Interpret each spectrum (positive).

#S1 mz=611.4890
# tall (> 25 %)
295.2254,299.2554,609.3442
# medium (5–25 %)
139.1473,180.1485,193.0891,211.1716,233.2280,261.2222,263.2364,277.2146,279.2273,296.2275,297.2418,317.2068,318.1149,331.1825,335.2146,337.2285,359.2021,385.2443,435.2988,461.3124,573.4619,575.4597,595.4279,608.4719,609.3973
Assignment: Tentative composition C36H67O7+. Confidence 0.74. Eluted at 338 s.
Fragment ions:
  m/z 139.1473 C10H19+
  m/z 263.2364 C18H31O+
  m/z 277.2146 C18H29O2+
  m/z 295.2254 C18H31O3+
  m/z 297.2418 C18H33O3+
  m/z 299.2554 C18H35O3+

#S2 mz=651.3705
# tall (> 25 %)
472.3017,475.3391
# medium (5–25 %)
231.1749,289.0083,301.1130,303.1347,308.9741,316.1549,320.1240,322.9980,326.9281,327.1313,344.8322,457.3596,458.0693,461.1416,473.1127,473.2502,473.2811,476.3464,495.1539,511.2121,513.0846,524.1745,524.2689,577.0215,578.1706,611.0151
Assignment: Tentative composition C33H56NaO11+. Class: Steroids and steroid derivatives. Confidence 0.55. Eluted at 208 s.
Fragment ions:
  m/z 301.1130 C10H21O10+
  m/z 472.3017 C25H44O8+•
  m/z 473.2502 C25H38NaO7+ (loss of C8H18O4)
  m/z 511.2121 C23H36NaO11+ (loss of C10H20)

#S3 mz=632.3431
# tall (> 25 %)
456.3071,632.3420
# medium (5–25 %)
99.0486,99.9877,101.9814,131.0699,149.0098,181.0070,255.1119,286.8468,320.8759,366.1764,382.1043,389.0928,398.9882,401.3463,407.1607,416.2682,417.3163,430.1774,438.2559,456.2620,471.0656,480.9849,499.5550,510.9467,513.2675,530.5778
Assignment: Mass differences fit C6H8O6 to 456.3071. Fragments with one fitting formula: 131.0699 C6H11O3+. No formula scored well. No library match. Eluted at 218 s.

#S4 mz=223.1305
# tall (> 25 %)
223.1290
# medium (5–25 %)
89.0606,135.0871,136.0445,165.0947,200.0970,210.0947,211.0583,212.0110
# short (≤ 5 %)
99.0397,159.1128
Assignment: Tentative composition C11H20NaO3+. This ion alone may not settle the call. Eluted at 200 s.

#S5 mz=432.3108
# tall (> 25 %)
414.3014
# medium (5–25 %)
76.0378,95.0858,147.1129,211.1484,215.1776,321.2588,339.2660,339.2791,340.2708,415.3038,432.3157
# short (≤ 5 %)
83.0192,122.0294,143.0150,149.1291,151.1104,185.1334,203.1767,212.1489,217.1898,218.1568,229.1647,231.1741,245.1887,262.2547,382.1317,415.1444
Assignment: The ion is C26H42NO4+. Eluted at 227 s.

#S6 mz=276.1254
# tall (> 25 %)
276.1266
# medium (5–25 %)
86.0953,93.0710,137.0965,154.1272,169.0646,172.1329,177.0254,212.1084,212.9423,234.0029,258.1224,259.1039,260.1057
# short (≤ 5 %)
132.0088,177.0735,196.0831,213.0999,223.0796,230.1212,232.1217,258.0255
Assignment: Mass differences fit CH2O2 + H2O to 212.1084. Fragments with one fitting formula: 172.1329 C9H18NO2+, 86.0953 C5H12N+. Commonly read as 86.0953 (leucine or isoleucine immonium), though other structures fit. No formula scored well. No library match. Eluted at 154 s.

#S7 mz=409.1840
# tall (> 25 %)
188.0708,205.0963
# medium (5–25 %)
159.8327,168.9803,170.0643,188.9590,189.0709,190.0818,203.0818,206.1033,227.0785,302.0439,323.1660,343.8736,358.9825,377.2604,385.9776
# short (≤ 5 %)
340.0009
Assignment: Tentative composition C22H25N4O4+. A better scan would help confirm this. Confidence 0.70. Eluted at 85 s.
Fragment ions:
  m/z 190.0818 C6H12N3O4+
  m/z 205.0963 C11H13N2O2+
  m/z 206.1033 C11H14N2O2+•

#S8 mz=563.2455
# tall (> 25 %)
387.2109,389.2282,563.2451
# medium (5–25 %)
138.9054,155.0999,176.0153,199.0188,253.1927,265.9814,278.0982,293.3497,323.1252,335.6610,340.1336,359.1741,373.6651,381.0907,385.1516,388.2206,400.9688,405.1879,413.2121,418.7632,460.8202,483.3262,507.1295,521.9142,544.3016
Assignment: The ion is C27H40NaO11+. Eluted at 180 s.

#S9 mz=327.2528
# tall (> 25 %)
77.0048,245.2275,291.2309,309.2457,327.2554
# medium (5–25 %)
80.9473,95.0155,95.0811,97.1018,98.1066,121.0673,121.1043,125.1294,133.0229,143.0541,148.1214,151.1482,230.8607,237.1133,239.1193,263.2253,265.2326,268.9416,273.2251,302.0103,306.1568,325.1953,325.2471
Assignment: Mass differences fit 2 H2O to 291.2309. Fragments with one fitting formula: 151.1482 C11H19+. No formula scored well. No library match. Eluted at 276 s.

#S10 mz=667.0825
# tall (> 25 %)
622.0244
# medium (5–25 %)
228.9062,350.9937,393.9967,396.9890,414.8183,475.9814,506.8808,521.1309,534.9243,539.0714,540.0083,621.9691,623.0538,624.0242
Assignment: Tentative composition C26H24BrN10O5S+. Confidence 0.55. Eluted at 100 s.
Fragment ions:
  m/z 521.1309 C23H21N8O5S+ (loss of C3H3BrN2)
  m/z 622.0244 C24H17BrN9O5S+ (loss of C2H7N)
  m/z 623.0538 C24H20BrN10O4S+ (loss of C2H4O)
  m/z 624.0242 C23H17BrN10O5S+•

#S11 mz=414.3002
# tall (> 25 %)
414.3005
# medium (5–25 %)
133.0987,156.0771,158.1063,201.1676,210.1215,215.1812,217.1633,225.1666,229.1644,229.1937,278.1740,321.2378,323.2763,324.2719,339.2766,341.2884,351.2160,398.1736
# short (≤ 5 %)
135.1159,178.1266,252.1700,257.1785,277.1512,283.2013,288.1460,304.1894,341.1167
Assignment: Tentative composition C26H40NO3+. Eluted at 227 s.

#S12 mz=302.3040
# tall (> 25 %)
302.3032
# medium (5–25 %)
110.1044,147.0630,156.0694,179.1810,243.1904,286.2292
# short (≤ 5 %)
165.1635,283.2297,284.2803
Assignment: Tentative composition C18H40NO2+. A better scan would help confirm this. Eluted at 243 s.

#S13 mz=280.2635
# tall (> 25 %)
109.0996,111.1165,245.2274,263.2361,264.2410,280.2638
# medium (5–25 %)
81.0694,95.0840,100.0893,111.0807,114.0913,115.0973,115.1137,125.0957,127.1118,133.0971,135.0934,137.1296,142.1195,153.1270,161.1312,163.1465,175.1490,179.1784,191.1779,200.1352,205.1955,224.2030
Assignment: Tentative composition C18H34NO+. Eluted at 297 s.

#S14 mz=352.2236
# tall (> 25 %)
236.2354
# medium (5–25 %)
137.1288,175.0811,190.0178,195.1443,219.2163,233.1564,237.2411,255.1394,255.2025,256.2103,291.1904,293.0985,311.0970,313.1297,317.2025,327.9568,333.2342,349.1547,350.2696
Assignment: Tentative composition C16H35NO5P+. Eluted at 220 s.

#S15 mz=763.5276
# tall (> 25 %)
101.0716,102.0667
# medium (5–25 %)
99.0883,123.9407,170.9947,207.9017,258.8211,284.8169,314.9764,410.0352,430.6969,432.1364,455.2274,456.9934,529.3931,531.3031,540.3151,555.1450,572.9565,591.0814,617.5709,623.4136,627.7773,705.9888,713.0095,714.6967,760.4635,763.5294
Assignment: Tentative composition C42H77NaO8P+. This ion alone may not settle the call. Some main peaks are unassigned, so the spectrum may be mixed. Eluted at 376 s.

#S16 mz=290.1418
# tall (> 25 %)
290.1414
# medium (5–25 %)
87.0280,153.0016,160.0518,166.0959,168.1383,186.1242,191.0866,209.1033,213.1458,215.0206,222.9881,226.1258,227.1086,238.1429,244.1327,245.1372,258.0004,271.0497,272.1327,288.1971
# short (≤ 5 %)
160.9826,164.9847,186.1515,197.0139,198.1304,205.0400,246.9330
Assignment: Tentative composition C13H24NO4S+. This spectrum alone may not be enough to confirm it. Eluted at 165 s.

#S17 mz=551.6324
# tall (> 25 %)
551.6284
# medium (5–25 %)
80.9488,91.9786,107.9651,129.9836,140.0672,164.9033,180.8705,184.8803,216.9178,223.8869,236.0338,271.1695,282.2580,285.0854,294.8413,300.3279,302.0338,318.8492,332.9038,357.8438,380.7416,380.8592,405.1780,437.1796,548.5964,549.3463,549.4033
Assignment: Likely inorganic or metal-containing ion. Confidence 0.65. Eluted at 423 s.

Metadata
Source: Homo sapiens
Mass spectrometer: maXis
Preparation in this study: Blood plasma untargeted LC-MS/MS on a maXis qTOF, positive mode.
Method: LC-MS/MS positive mode maXis
Clinical group: before antibiotics
Time: 300 min after dosing
Material: blood plasma
Treatment: probe drugs (omeprazole, dextromethorphan, caffeine, midazolam)
Data set: INN - Drug Metabolism Blood
